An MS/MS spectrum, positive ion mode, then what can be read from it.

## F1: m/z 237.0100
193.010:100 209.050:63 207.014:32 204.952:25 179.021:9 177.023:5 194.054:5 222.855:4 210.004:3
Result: Reads as inorganic or metal-containing ion. This scan alone may not settle the call. It comes off at 12.8 min.

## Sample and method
Sample origin: Homo sapiens
MS platform: LTQ Orbitrap Velos (Thermo Scientific)
Material: maternal plasma
Dataset: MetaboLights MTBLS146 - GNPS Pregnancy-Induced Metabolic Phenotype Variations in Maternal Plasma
Tags: Homo sapiens
